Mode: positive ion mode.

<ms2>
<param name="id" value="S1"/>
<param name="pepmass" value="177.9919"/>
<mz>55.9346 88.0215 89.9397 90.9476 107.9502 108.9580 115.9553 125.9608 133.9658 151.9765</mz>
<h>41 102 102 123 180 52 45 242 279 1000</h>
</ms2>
Likely inorganic or metal-containing ion. tR 2.7 min.

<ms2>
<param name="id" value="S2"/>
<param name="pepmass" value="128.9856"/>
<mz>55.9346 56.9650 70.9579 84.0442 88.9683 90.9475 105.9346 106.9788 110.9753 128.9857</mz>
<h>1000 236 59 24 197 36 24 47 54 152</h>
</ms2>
Likely inorganic or metal-containing ion. tR 2.7 min.

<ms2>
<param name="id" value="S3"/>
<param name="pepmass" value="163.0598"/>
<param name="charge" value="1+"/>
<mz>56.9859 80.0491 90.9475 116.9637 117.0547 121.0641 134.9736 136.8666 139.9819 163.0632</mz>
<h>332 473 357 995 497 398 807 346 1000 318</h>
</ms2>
Losses from the precursor: CH2O2 to 117.0547. Ion formula probably C6H11O5+. This scan alone may not settle the call. tR 2.7 min.

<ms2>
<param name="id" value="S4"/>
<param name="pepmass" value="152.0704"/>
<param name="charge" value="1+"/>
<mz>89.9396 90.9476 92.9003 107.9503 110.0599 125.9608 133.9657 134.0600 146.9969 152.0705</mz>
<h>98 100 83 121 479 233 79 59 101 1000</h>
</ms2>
Losses from the precursor: H2O to 134.0600, C2H2O to 110.0599. C8H10NO2+; most likely C8H9NO2 as [M+H]+. No structure assigned. tR 2.7 min.

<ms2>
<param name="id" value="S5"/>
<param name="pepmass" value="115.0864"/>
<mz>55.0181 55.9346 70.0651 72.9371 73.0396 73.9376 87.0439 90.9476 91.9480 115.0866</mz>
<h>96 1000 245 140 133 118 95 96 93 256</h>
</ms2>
Losses from the precursor: C3H6 to 73.0396, CH3NO to 70.0651. C5H11N2O+; most likely C5H10N2O as [M+H]+. No structure assigned. Much of the strong signal is not assigned to this ion. tR 2.8 min.

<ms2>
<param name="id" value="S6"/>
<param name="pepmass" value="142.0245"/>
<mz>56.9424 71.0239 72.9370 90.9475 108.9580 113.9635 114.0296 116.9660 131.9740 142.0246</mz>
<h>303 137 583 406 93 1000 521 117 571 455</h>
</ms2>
Likely inorganic or metal-containing ion. tR 2.8 min.

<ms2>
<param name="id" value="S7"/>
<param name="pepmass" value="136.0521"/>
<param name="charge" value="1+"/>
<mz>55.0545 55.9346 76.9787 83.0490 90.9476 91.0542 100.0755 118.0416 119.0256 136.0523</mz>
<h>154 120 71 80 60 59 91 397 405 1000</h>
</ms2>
Losses from the precursor: NH3 to 119.0256, H2O to 118.0416, HCl to 100.0755, C3H9N to 76.9787. Ion formula probably C5H11ClNO+. tR 2.8 min.
Ranked candidates for C5H10ClNO [M+H]+: 5-aminopentanoyl chloride, NCCCCC(=O)Cl: 0.15; 5-amino-1-chloropentan-2-one, NCCCC(=O)CCl: 0.08; 2-aminopentanoyl chloride, CCCC(N)C(=O)Cl: 0.04; other: 0.73

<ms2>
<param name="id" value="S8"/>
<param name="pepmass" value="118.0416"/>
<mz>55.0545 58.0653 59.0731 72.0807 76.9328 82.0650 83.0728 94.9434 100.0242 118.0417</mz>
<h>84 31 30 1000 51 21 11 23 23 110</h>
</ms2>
Fragments with one fitting formula: 55.0545 C4H7+. No formula scored well. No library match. tR 2.8 min.

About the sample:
Sample origin: Homo sapiens
Method: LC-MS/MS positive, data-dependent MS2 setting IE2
Material: serum
Dataset: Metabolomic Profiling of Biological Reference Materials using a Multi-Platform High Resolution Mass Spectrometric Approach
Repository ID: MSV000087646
